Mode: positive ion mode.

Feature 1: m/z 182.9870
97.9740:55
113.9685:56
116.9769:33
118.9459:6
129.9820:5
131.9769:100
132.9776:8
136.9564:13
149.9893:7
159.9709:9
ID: Reads as inorganic or metal-containing ion. Confidence 0.80. It comes off at 12.6 min.

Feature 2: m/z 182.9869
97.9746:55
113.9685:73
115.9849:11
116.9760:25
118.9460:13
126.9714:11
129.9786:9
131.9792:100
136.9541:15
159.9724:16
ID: Reads as inorganic or metal-containing ion. Confidence 0.80. It comes off at 12.6 min.

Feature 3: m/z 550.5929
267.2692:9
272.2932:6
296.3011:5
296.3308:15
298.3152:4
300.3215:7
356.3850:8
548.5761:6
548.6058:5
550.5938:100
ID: Ion formula probably C37H76NO+. A better scan would help confirm this. It comes off at 11.9 min.

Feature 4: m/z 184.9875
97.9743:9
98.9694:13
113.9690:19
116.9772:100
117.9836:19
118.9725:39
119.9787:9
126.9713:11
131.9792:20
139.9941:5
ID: Reads as inorganic or metal-containing ion. Confidence 0.80. It comes off at 12.4 min.

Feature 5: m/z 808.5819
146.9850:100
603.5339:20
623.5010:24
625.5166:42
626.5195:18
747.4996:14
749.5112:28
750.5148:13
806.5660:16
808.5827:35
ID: Ion formula probably C44H84NNaO8P+. Confidence 0.52. It comes off at 12.2 min.
Fragment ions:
- 146.9850: C4H4O4P+
- 749.5112: C41H75NaO8P+ (C3H9N lost)
- 808.5827: precursor

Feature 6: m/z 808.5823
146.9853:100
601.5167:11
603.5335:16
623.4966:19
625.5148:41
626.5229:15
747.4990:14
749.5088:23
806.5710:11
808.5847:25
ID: Ion formula probably C44H84NNaO8P+. Confidence 0.52. It comes off at 12.2 min.
Fragment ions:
- 146.9853: C4H4O4P+
- 749.5088: C41H75NaO8P+ (C3H9N lost)
- 808.5847: precursor

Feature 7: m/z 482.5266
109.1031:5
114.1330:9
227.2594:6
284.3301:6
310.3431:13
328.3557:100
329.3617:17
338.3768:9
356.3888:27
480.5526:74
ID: Ion formula C32H68NO+; adduct and structure open. A better scan would help confirm this. It comes off at 11.9 min.

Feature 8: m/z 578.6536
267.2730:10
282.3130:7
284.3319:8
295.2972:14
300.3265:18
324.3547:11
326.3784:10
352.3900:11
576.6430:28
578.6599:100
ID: Ion formula probably C40H84N+. A better scan would help confirm this. It comes off at 11.9 min.

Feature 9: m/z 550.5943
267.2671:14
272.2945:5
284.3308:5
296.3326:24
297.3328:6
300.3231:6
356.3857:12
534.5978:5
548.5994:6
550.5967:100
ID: Ion formula probably C37H76NO+. A better scan would help confirm this. It comes off at 12.0 min.

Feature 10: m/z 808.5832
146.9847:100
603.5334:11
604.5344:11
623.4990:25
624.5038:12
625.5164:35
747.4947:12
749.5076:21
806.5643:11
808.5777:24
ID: Ion formula probably C44H84NNaO8P+. Confidence 0.52. It comes off at 12.1 min.
Fragment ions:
- 146.9847: C4H4O4P+
- 749.5076: C41H75NaO8P+ (C3H9N lost)
- 808.5777: precursor

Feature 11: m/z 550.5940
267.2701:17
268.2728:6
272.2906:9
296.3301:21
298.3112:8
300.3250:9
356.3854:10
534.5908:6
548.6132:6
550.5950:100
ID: Ion formula probably C37H76NO+. A better scan would help confirm this. It comes off at 12.0 min.

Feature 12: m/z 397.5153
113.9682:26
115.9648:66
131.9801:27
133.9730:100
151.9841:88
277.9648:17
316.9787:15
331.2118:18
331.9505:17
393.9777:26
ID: Reads as inorganic or metal-containing ion. Confidence 0.80. It comes off at 12.8 min.

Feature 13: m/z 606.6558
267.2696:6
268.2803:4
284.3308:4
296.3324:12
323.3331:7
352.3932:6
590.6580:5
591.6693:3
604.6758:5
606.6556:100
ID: Ranked ion formulas (unconfirmed): C41H84NO+ 0.46. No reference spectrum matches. It comes off at 11.9 min.

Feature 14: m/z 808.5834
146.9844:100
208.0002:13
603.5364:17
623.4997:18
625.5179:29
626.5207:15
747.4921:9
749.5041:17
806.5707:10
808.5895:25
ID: Ion formula probably C44H84NNaO8P+. Likely class: Glycerophospholipids. Confidence 0.52. It comes off at 12.1 min.
Fragment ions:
- 146.9844: C4H4O4P+
- 808.5895: precursor

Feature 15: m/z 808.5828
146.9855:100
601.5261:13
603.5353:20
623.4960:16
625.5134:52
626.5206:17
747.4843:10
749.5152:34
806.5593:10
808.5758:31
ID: Likely the lipid PC 38:5 (C46H82NO8P, [M+H]+). Confidence 0.75. It comes off at 12.0 min.
Fragment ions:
- 146.9855: C4H4O4P+
- 601.5261: C39H69O4+
- 603.5353: C39H71O4+
- 626.5206: C40H68NO4+
- 749.5152: C43H74O8P+ (C3H9N lost)

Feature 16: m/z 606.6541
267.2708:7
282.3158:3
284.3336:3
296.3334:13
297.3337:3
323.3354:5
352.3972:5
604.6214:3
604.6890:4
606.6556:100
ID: Ranked ion formulas (unconfirmed): C41H84NO+ 0.45. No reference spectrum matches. It comes off at 11.9 min.

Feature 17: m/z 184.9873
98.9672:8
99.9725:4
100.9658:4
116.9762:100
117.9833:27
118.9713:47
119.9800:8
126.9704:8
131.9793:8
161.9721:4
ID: Reads as inorganic or metal-containing ion. Confidence 0.80. It comes off at 12.4 min.

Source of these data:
Source: Trachymyrmex septentrionalis
Instrument: impact
Sample metadata: extract: dichloromethane-methanol 2:1; treatment: Trichoderma sp. JKS1921
Title: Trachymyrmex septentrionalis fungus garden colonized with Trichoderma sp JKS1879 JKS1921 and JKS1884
Keywords: Fungus garden, Trichoderma
MassIVE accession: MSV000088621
